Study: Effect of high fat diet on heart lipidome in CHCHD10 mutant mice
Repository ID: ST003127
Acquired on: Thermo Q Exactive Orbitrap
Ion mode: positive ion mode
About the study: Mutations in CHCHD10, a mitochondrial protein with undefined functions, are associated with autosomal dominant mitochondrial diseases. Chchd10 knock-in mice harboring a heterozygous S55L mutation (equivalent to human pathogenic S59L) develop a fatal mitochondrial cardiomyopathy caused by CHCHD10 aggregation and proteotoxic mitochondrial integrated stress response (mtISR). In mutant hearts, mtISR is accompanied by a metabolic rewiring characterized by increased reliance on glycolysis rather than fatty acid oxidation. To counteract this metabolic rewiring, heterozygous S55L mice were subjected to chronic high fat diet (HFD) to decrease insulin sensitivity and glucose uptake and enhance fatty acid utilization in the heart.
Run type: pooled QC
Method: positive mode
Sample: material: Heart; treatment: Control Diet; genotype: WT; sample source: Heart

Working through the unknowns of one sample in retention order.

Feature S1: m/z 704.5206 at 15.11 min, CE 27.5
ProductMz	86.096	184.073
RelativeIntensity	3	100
[M+H]+ of PC 30:1, C38H74NO8P. Estimated probability 0.98.

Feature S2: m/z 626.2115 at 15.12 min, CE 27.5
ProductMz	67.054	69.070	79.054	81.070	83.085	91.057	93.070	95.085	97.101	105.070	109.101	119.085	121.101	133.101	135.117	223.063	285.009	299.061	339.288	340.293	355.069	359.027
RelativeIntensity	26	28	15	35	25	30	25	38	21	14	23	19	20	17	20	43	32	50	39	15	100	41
Reads as siloxane background ion. Estimated probability 0.95. The spectrum may be mixed.

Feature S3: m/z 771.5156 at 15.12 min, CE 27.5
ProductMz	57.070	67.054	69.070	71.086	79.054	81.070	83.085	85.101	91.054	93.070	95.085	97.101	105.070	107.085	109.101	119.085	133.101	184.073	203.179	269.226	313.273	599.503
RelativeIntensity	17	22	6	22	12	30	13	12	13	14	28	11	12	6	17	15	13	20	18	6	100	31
label	C4H9+	C5H7+	C5H9+	C5H11+	C6H7+	C6H9+	C6H11+	C6H13+	C7H7+	C7H9+	C7H11+	C7H13+	C8H9+	C8H11+	C8H13+	C9H11+	C10H13+	-	C15H23+	C20H29+	C19H37O3+	C39H67O4+ (C3H9O6P lost)
Likely formula C42H75O10P ([M+H]+, ion C42H76O10P+). Likely class: Glycerophospholipids. Estimated probability 0.89.

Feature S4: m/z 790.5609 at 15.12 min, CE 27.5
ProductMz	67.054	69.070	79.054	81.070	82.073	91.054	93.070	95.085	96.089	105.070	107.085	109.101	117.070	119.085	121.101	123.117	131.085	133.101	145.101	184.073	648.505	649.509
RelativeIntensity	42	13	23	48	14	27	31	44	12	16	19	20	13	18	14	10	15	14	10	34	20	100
Small ions: 145.101 C11H13+, 133.101 C10H13+, 131.085 C10H11+, 123.117 C9H15+, 121.101 C9H13+, 119.085 C9H11+, 117.070 C9H9+, 109.101 C8H13+, 107.085 C8H11+, 105.070 C8H9+, 95.085 C7H11+, 93.070 C7H9+, 91.054 C7H7+, 81.070 C6H9+, 79.054 C6H7+, 69.070 C5H9+, 67.054 C5H7+. Often a marker: 91.054 (benzyl or tropylium); isomers are possible. The spectrum may be mixed.

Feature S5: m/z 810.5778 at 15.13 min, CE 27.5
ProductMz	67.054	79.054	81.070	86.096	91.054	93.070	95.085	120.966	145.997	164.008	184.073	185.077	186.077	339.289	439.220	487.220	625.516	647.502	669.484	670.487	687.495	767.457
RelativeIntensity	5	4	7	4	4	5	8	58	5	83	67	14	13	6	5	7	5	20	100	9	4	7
Small ions: 95.085 C7H11+, 81.070 C6H9+, 67.054 C5H7+. The spectrum may be mixed.

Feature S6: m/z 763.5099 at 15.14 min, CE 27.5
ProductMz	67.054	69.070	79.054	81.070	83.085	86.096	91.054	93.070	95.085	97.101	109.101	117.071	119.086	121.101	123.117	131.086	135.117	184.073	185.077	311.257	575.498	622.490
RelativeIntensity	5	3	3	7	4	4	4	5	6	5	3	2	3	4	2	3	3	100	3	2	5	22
Tentative composition C43H73NO8P+. The selected precursor is its M+1 isotope peak. Estimated probability 0.81.

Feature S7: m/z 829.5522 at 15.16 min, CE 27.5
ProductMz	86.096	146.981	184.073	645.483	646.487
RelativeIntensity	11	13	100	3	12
Tentative composition C46H80NNaO8P+. Likely class: Glycerophospholipids. The selected precursor is its M+1 isotope peak. Estimated probability 0.85.

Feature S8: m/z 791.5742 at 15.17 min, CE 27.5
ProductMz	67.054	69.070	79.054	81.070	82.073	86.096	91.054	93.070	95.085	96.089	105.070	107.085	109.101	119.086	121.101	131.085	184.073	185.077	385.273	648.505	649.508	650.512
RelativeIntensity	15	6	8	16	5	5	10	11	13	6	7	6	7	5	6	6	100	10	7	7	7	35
Tentative composition C46H81NO7P+. The selected precursor is its M+1 isotope peak. Estimated probability 0.55. The spectrum may be mixed.
